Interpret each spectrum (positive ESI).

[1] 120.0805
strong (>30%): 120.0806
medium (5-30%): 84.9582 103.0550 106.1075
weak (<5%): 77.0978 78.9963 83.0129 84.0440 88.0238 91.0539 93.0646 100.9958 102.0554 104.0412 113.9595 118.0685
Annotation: Ion formula probably C8H10N+. Eluted at 0.8 min.

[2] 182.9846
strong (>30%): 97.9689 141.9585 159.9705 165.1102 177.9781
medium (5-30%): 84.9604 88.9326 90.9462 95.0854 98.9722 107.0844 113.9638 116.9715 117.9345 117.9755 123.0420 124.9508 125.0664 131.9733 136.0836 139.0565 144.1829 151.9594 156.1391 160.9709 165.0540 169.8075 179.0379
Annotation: Likely inorganic or metal-containing ion. A better scan would help confirm this. Estimated probability 0.78. Eluted at 0.8 min.

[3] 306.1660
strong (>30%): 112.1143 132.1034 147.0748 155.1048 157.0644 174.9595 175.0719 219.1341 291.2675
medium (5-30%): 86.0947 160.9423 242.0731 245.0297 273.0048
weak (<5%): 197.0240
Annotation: Ion formula C12H24N3O6+; adduct and structure open. A better scan would help confirm this. Some main peaks are unassigned, so the spectrum may be mixed. Eluted at 0.9 min.

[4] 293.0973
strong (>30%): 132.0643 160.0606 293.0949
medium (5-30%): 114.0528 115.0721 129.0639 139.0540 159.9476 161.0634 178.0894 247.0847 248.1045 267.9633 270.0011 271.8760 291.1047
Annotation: [M+H]+ of C10H16N2O8, probably EDTA, O=C(O)CN(CCN(CC(=O)O)CC(=O)O)CC(=O)O. Eluted at 0.9 min.

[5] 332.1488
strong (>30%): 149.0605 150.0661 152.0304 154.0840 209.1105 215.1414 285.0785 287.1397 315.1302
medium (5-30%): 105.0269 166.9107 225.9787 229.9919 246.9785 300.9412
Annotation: Ion formula C18H22NO5+; adduct and structure open. A better scan would help confirm this. Some main peaks are unassigned, so the spectrum may be mixed. Eluted at 0.9 min.

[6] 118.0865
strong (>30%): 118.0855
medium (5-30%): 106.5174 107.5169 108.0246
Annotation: Ion formula probably C5H12NO2+. A better scan would help confirm this. Eluted at 1.0 min.

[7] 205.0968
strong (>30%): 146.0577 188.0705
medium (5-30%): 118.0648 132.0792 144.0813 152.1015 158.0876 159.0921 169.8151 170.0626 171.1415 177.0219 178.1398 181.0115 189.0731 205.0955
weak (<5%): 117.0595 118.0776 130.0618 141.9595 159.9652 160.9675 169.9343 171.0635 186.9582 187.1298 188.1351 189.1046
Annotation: [M+H]+ of C11H12N2O2, probably Tryptophan, NC(Cc1c[nH]c2ccccc12)C(=O)O. Class: Indoles and derivatives. A better scan would help confirm this. Estimated probability 0.87. Eluted at 1.1 min.
Annotated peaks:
  118.0648: C8H8N+ (loss of C3H5NO2)
  132.0792: C9H10N+ (loss of C2H3NO2)
  144.0813: C10H10N+ (loss of CH3NO2)
  159.0921: C10H11N2+ tryptophan immonium
  188.0705: C11H10NO2+ (loss of NH3)
  205.0955: C11H13N2O2+ precursor
Structure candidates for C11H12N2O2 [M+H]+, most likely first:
  Tryptophan, NC(Cc1c[nH]c2ccccc12)C(=O)O, p=0.87
  not listed, p=0.13

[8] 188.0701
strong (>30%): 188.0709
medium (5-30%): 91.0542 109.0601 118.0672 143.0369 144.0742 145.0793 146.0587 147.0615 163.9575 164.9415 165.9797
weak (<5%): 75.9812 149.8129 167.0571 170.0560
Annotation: Ion formula C11H10NO2+; adduct and structure open. Eluted at 1.1 min.

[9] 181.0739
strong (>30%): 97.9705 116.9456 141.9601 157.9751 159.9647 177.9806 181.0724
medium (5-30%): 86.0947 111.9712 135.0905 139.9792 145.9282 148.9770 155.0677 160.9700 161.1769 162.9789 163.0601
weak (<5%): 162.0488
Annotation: Likely inorganic or metal-containing ion. A better scan would help confirm this. Estimated probability 0.78. Eluted at 1.2 min.

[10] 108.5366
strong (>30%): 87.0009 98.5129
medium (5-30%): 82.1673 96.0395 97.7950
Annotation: Likely inorganic or metal-containing ion. A better scan would help confirm this. Estimated probability 0.74. Eluted at 1.2 min.

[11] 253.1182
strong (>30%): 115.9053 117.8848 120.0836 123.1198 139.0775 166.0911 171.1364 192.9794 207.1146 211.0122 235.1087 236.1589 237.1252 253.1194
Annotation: Ion formula probably C12H17N2O4+. A better scan would help confirm this. Some main peaks are unassigned, so the spectrum may be mixed. Eluted at 1.3 min.

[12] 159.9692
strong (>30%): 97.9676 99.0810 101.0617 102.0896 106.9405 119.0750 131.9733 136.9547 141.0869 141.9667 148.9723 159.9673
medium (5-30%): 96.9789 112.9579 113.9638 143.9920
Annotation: Losses from the precursor: CO to 131.9733, CH2O2 to 113.9638. Eluted at 1.3 min.

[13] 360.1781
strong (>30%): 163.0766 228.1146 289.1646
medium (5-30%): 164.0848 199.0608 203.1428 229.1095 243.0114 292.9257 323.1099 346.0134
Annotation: Ion formula probably C20H26NO5+. A better scan would help confirm this. Estimated probability 0.82. Eluted at 1.3 min.
Annotated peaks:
  163.0766: C10H11O2+ (loss of C10H15NO3)
  199.0608: C9H11O5+ (loss of C11H15N)
  203.1428: C14H19O+ (loss of C6H7NO4)

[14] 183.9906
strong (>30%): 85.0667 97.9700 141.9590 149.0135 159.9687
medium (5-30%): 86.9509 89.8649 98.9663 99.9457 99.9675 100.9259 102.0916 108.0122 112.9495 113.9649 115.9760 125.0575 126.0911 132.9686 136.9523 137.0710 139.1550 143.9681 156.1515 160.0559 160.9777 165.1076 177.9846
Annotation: Likely inorganic or metal-containing ion. A better scan would help confirm this. Estimated probability 0.78. Eluted at 1.4 min.

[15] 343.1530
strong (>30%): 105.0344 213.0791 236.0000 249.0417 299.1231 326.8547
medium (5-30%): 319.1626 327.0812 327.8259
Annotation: Ion formula probably C20H23O5+. A better scan would help confirm this. Some main peaks are unassigned, so the spectrum may be mixed. Eluted at 1.4 min.

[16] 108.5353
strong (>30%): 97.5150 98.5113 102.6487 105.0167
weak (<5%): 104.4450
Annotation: Likely inorganic or metal-containing ion. A better scan would help confirm this. Estimated probability 0.76. Eluted at 1.4 min.

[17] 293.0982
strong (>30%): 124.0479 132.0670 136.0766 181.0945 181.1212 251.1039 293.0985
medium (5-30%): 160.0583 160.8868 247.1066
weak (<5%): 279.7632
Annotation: [M+H]+ of C10H16N2O8; best candidate, uncertain: EDTA, O=C(O)CN(CCN(CC(=O)O)CC(=O)O)CC(=O)O. Estimated probability 0.69. Eluted at 1.5 min.
Annotated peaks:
  136.0766: C8H10NO+ (loss of C2H7NO7)
  293.0985: C10H17N2O8+ precursor
Structure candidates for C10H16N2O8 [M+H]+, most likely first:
  EDTA, O=C(O)CN(CCN(CC(=O)O)CC(=O)O)CC(=O)O, p=0.69
  not listed, p=0.31

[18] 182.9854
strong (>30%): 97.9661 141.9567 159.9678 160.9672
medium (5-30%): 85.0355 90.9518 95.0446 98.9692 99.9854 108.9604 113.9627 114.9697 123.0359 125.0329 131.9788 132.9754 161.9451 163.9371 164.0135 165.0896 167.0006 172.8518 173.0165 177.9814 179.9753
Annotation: Likely inorganic or metal-containing ion. A better scan would help confirm this. Estimated probability 0.78. Eluted at 1.5 min.

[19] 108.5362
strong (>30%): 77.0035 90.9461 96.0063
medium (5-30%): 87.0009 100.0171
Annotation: Likely inorganic or metal-containing ion. A better scan would help confirm this. Estimated probability 0.72. Eluted at 1.6 min.

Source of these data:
Species: Homo sapiens
MS platform: maXis
Study design: Skin swabs from healthy volunteers were collected weekly over 9 weeks while beauty product use was stopped, then a set of common products was applied, then normal routines resumed. The study asks how personal care products change skin chemistry and how long their ingredients persist.
Clinical group: healthy
Treatment: personal products resumed
Method: C18 positive ESI, maXis Q-TOF
Material: skin swab, Foot
Time: week 9
Data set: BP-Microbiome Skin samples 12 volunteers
